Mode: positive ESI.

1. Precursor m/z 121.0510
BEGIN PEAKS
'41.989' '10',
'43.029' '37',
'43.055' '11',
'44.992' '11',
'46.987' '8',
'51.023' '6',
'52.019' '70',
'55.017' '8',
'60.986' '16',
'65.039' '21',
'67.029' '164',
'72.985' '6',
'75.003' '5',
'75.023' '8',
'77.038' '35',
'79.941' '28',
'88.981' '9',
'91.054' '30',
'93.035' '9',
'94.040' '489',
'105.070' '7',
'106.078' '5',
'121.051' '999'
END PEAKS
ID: [M+H]+ of C5H4N4, probably Purine, c1ncc2nc[nH]c2n1. Estimated probability 0.84.
Possible structures for C5H4N4 [M+H]+ (probability): Purine, c1ncc2nc[nH]c2n1 (0.84); none of these (0.16)
Fragment ions: 52.019 C3H2N+ (loss of C2H3N3); 67.029 C3H3N2+ (loss of C2H2N2); 94.040 C4H4N3+ (loss of HCN); 121.051 precursor

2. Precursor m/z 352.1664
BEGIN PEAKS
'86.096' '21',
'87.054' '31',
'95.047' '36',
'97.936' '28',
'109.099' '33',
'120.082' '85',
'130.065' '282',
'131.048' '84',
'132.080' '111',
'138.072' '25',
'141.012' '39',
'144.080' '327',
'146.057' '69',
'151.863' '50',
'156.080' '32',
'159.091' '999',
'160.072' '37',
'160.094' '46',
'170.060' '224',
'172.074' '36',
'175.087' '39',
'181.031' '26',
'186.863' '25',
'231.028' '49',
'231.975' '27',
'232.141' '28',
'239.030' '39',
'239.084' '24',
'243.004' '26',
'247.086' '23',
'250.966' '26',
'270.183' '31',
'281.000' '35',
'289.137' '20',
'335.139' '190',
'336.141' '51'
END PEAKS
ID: Likely Trp-Phe, NC(Cc1c[nH]c2ccccc12)C(=O)NC(Cc1ccccc1)C(=O)O or a close isomer (C20H21N3O3, [M+H]+). Likely class: Carboxylic acids and derivatives. Estimated probability 0.89.
Possible structures for C20H21N3O3 [M+H]+ (probability): Trp-Phe, NC(Cc1c[nH]c2ccccc12)C(=O)NC(Cc1ccccc1)C(=O)O (0.89); none of these (0.11)
Fragment ions: 130.065 C9H8N+; 131.048 C9H7O+; 132.080 C9H10N+; 144.080 C10H10N+; 159.091 C10H11N2+ (loss of C10H11NO3); 170.060 C11H8NO+ (loss of C9H14N2O2); 335.139 C20H19N2O3+ (loss of NH3)

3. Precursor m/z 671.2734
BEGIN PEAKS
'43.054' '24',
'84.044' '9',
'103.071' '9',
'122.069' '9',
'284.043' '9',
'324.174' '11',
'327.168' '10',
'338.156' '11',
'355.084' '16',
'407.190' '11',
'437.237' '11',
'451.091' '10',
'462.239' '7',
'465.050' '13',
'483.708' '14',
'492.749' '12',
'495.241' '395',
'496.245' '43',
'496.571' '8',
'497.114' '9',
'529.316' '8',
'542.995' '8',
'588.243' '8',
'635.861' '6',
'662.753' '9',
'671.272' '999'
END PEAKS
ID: Ion formula probably C26H48NaO18+. Another ion of the same compound would help confirm this. Estimated probability 0.72.
Fragment ions: 43.054 C3H7+; 355.084 C10H20NaO12+; 495.241 C20H40NaO12+ (loss of C6H8O6); 671.272 precursor

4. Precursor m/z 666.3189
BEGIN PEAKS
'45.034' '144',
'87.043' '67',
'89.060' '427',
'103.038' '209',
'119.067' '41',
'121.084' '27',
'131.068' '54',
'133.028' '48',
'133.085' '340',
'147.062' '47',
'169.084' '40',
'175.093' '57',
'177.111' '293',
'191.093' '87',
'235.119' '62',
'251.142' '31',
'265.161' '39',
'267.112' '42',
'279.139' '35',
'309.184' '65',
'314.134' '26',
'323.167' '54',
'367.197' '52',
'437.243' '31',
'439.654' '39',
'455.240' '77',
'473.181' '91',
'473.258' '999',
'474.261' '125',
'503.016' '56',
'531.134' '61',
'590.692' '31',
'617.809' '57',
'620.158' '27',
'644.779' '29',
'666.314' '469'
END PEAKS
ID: Ion formula probably C26H52NO18+. Estimated probability 0.73.
Possible structures for C26H48O18 [M+NH4]+ (probability): O=C(COCCOCCOCCOCCOCCOCCOCCOCCOCCO)OC1OC(C(=O)O)C(O)C(O)C1O (in silico) (0.16); none of these (0.84)
Fragment ions: 45.034 C2H5O+; 87.043 C4H7O2+; 89.060 C4H9O2+; 103.038 C4H7O3+; 133.028 C8H5O2+; 133.085 C6H13O3+; 177.111 C8H17O4+; 309.184 C21H25O2+; 367.197 C16H31O9+; 473.258 C20H41O12+ (loss of C6H11NO6); 666.314 precursor

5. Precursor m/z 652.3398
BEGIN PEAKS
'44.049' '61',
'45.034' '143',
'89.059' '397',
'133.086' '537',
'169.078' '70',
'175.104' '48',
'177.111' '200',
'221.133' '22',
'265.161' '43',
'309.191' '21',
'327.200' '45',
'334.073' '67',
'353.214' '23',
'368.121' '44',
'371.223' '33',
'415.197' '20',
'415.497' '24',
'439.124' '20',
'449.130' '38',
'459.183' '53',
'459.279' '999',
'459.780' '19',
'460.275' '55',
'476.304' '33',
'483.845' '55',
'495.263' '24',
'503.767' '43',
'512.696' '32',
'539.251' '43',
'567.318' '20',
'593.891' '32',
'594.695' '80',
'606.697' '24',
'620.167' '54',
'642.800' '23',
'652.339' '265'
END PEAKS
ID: Ion C26H54NO17+, likely [M+NH4]+ of C26H50O17; structure open. Estimated probability 0.89.
Possible structures for C26H50O17 [M+NH4]+ (probability): O=C(O)C1OC(OCCOCCOCCOCCOCCOCCOCCOCCOCCOCCO)C(O)C(O)C1O (in silico) (0.18); none of these (0.82)
Fragment ions: 45.034 C2H5O+; 89.059 C4H9O2+; 133.086 C6H13O3+; 177.111 C8H17O4+; 327.200 C14H31O8+; 459.279 C20H43O11+ (loss of C6H11NO6); 460.275 C19H42NO11+ (loss of C7H12O6); 539.251 C20H43O16+ (loss of C6H11NO); 652.339 precursor

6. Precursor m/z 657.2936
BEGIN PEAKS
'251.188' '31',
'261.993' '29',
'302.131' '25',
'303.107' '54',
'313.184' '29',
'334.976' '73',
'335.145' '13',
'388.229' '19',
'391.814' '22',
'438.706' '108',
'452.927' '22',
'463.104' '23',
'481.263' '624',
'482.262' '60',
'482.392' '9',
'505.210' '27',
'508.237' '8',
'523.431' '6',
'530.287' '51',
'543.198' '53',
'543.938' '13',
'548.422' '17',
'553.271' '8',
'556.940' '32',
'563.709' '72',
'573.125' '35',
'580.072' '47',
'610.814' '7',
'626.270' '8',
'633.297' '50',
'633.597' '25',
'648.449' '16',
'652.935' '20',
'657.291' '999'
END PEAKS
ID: Ion C26H50NaO17+, likely [M+Na]+ of C26H50O17; structure open. Another ion of the same compound would help confirm this. Estimated probability 0.87.
Fragment ions: 303.107 C13H19O8+; 313.184 C13H29O8+; 481.263 C20H42NaO11+ (loss of C6H8O6); 633.297 C26H49O17+ (loss of HNa); 657.291 precursor

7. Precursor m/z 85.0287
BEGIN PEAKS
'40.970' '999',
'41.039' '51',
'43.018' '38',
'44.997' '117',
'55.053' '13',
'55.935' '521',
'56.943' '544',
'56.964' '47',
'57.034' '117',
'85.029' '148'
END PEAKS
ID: Neutral losses: CO to 57.034. Small ions: 57.034 C3H5O+, 41.039 C3H5+. No confident formula. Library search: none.

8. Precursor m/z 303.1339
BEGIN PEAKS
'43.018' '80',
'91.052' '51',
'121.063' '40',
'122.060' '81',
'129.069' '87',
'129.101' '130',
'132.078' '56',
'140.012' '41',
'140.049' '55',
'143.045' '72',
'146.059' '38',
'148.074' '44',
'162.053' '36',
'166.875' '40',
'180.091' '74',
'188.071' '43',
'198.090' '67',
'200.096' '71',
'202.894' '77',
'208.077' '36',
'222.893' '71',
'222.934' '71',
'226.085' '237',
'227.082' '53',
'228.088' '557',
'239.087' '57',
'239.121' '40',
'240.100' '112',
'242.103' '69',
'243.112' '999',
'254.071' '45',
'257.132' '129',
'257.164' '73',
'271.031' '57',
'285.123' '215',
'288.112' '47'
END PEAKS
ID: Ion C16H19N2O4+, likely [M+H]+ of C16H18N2O4; structure open. Estimated probability 0.79.
Fragment ions: 43.018 C2H3O+; 122.060 C7H8NO+ (loss of C9H11NO3); 129.069 C10H9+ (loss of C6H10N2O4); 129.101 C6H13N2O+ (loss of C10H6O3); 140.049 C10H6N+ (loss of C6H13NO4); 143.045 C5H7N2O3+ (loss of C11H12O); 188.071 C11H10NO2+ (loss of C5H9NO2); 227.082 C13H11N2O2+ (loss of C3H8O2); 228.088 C13H12N2O2+•; 243.112 C14H15N2O2+ (loss of C2H4O2); 285.123 C16H17N2O3+ (loss of H2O)

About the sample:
Organism: Homo sapiens
Instrument: 6545 Q-TOF LC/MS
Dose: 40 uL injection
Data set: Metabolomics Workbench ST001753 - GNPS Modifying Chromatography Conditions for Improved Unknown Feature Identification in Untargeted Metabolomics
